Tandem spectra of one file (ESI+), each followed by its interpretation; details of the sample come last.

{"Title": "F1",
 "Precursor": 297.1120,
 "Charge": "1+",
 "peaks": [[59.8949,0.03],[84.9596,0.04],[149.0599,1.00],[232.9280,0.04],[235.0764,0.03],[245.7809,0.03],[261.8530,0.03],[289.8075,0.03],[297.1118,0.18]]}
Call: Best ion formula, uncertain: C18H17O4+. Estimated probability 0.86. Retention time: 3.0 min.
Annotated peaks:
  149.0599 C9H9O2+
  297.1118 C18H17O4+ precursor

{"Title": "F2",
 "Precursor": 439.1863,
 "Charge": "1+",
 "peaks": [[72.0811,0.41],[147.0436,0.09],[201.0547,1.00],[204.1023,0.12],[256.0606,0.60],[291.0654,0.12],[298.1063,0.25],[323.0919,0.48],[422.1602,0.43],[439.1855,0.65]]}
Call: Likely formula C24H26N2O6 ([M+H]+, ion C24H27N2O6+). Estimated probability 0.85. Retention time: 2.9 min.
Annotated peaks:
  72.0811 C4H10N+
  147.0436 C9H7O2+
  201.0547 C12H9O3+
  204.1023 C12H14NO2+
  256.0606 C14H10NO4+
  291.0654 C18H11O4+
  298.1063 C17H16NO4+
  323.0919 C19H15O5+
  422.1602 C24H24NO6+ (NH3 lost)
  439.1855 C24H27N2O6+ precursor

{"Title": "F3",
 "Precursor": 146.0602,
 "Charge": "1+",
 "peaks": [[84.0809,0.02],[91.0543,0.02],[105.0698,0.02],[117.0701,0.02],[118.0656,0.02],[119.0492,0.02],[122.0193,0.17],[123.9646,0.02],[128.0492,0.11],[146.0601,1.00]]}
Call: Composition C9H8NO+; not identified further. Retention time: 3.2 min.

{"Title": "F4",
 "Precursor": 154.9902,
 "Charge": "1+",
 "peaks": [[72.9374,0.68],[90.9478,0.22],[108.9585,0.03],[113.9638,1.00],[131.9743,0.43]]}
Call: Likely inorganic or metal-containing ion. Estimated probability 0.80. Retention time: 3.1 min.

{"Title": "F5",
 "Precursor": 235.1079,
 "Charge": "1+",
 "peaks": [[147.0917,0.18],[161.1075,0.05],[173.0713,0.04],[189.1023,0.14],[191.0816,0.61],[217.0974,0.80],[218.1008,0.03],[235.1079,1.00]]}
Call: [M+H]+ of C12H14N2O3; best candidate, uncertain: 4-(2-hydroxyethyl)-6,7-dimethyl-1H-quinoxaline-2,3-dione, Cc1cc2[nH]c(=O)c(=O)n(CCO)c2cc1C. Estimated probability 0.56. Retention time: 2.9 min.
Annotated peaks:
  147.0917 C9H11N2+ (C3H4O3 lost)
  161.1075 C10H13N2+ (C2H2O3 lost)
  173.0713 C10H9N2O+ (C2H6O2 lost)
  189.1023 C11H13N2O+ (CH2O2 lost)
  191.0816 C10H11N2O2+ (C2H4O lost)
  217.0974 C12H13N2O2+ (H2O lost)
  235.1079 C12H15N2O3+ precursor
Possible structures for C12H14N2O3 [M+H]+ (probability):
  0.56 4-(2-hydroxyethyl)-6,7-dimethyl-1H-quinoxaline-2,3-dione, Cc1cc2[nH]c(=O)c(=O)n(CCO)c2cc1C
  0.44 none of these

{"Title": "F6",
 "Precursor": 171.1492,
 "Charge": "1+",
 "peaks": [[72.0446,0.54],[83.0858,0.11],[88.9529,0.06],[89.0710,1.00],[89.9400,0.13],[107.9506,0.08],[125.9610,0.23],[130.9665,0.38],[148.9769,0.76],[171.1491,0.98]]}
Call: Tentatively 3-Cyclohexyl-1,1-dimethylurea, CN(C)C(=O)NC1CCCCC1 or a related isomer (C9H18N2O, [M+H]+). Estimated probability 0.65. Retention time: 3.3 min.
Annotated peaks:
  72.0446 C3H6NO+ (C6H13N lost)
  83.0858 C6H11+ (C3H8N2O lost)
  89.0710 C3H9N2O+ (C6H10 lost)
  171.1491 C9H19N2O+ precursor
Possible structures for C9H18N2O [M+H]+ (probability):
  0.47 3-Cyclohexyl-1,1-dimethylurea, CN(C)C(=O)NC1CCCCC1
  0.53 none of these

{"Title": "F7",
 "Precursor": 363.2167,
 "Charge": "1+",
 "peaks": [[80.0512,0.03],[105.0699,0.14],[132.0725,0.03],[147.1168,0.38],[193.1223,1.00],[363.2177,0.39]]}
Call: Likely formula C21H30O5 ([M+H]+, ion C21H31O5+). Estimated probability 0.73. Retention time: 3.1 min.
Annotated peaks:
  105.0699 C8H9+
  147.1168 C11H15+
  193.1223 C12H17O2+
  363.2177 C21H31O5+ precursor

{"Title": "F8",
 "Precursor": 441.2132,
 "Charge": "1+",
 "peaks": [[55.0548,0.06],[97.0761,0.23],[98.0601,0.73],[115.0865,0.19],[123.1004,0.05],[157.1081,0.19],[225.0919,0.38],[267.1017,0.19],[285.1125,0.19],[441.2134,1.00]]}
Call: Likely formula C23H28N4O5 ([M+H]+, ion C23H29N4O5+). Estimated probability 0.74. Retention time: 3.0 min.
Annotated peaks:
  55.0548 C4H7+
  97.0761 C5H9N2+
  98.0601 C5H8NO+
  115.0865 C5H11N2O+
  157.1081 C6H13N4O+
  225.0919 C15H13O2+
  267.1017 C17H15O3+
  285.1125 C17H17O4+
  441.2134 C23H29N4O5+ precursor
Possible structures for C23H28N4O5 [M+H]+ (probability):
  0.13 N=C(N)NCCCCNC(=O)C1c2cc(CCC(=O)O)ccc2OC1c1ccc(O)cc1 (in silico)
  0.03 N=C(N)NCCCCNC(=O)C1C(c2ccc(O)cc2)C(C(=O)O)C1c1ccc(O)cc1 (in silico)
  0.84 none of these

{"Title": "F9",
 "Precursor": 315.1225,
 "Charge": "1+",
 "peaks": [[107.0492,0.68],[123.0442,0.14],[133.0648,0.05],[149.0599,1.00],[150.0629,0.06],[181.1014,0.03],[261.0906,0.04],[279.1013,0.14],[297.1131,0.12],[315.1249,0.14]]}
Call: Likely formula C18H18O5 ([M+H]+, ion C18H19O5+). Class: Furanoid lignans. Estimated probability 0.99. Retention time: 3.0 min.
Annotated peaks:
  107.0492 C7H7O+
  123.0442 C7H7O2+
  133.0648 C9H9O+
  149.0599 C9H9O2+
  279.1013 C18H15O3+ (2 H2O lost)
  297.1131 C18H17O4+ (H2O lost)
  315.1249 C18H19O5+ precursor
Possible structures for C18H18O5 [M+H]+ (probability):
  0.23 4-Hydroxyenterolactone, O=C1OCC(Cc2cccc(O)c2)C1Cc1ccc(O)c(O)c1
  0.20 4'-Hydroxyenterolactone, O=C1OCC(Cc2ccc(O)c(O)c2)C1Cc1cccc(O)c1
  0.06 5-Hydroxyenterolactone, O=C1OCC(Cc2cccc(O)c2)C1Cc1cc(O)cc(O)c1
  0.05 2'-Hydroxyenterolactone, O=C1OCC(Cc2cccc(O)c2O)C1Cc1cccc(O)c1
  0.46 none of these

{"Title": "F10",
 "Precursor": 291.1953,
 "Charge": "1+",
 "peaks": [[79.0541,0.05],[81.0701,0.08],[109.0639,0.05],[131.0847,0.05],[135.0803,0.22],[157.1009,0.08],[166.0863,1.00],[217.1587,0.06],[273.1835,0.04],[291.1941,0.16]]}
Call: Best ion formula, uncertain: C18H27O3+. Some main peaks are unassigned, so the spectrum may be mixed. Retention time: 3.0 min.

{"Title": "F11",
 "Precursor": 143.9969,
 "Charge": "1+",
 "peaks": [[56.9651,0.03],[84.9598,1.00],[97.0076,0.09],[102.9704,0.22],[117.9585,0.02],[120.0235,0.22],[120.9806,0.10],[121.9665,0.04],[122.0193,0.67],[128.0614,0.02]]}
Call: Likely inorganic or metal-containing ion. A better scan would help confirm this. Estimated probability 0.78. Retention time: 3.0 min.

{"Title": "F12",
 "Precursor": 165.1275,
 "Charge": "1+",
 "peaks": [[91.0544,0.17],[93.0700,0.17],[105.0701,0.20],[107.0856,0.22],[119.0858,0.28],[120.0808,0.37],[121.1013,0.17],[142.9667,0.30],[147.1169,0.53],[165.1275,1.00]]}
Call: Precursor loses H2O to 147.1169, C2H6O to 119.0858. Small ions: 147.1169 C11H15+, 121.1013 C9H13+, 120.0808 C8H10N+, 119.0858 C9H11+, 107.0856 C8H11+, 105.0701 C8H9+, 93.0700 C7H9+, 91.0544 C7H7+. Often a marker: 120.0808 (phenylalanine immonium), 91.0544 (benzyl or tropylium); isomers are possible. Retention time: 3.4 min.

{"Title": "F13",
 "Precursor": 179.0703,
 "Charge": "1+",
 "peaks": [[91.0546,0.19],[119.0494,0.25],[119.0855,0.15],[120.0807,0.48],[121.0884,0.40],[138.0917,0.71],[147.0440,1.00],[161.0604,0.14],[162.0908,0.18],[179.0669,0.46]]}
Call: Precursor loses H2O to 161.0604, CH4O to 147.0440, C2H4O2 to 119.0494. Small ions: 119.0855 C9H11+, 91.0546 C7H7+. Often a marker: 91.0546 (benzyl or tropylium); isomers are possible. Retention time: 3.2 min.

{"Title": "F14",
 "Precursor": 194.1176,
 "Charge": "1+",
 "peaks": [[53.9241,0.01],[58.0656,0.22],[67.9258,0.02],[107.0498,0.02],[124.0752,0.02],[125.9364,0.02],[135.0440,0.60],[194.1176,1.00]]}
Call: [M]+ of C11H16NO2; best candidate, uncertain: (4-carboxyphenyl)methyl-trimethylazanium, C[N+](C)(C)Cc1ccc(C(=O)O)cc1. Estimated probability 0.58. Retention time: 3.2 min.
Annotated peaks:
  58.0656 C3H8N+
  135.0440 C8H7O2+ (C3H9N lost)
  194.1176 C11H16NO2+ precursor
Possible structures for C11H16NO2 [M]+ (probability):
  0.58 (4-carboxyphenyl)methyl-trimethylazanium, C[N+](C)(C)Cc1ccc(C(=O)O)cc1
  0.06 (3-carboxyphenyl)methyl-trimethylazanium, C[N+](C)(C)Cc1cccc(C(=O)O)c1
  0.36 none of these

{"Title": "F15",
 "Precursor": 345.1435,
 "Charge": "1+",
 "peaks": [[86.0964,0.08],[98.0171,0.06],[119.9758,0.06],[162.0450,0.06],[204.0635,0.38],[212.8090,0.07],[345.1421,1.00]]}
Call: Best ion formula, uncertain: C16H22N2NaO5+. A better scan would help confirm this. Estimated probability 0.81. Retention time: 2.9 min.
Annotated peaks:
  86.0964 C5H12N+
  204.0635 C9H11NNaO3+
  345.1421 C16H22N2NaO5+ precursor

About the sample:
Organism: Mus musculus
MS platform: Q Exactive
Sample metadata: method: C18 reverse phase, positive mode, Q Exactive; latitude and longitude as deposited: 40.10 N, 107.25 W; treatment: vehicle (borate-buffered saline); strain: C57BL/6N; setting: chronic disruption of rhythms; time: day 48; material: feces; social defeat: SD
Data set: ONR Primary - Stool
Accession: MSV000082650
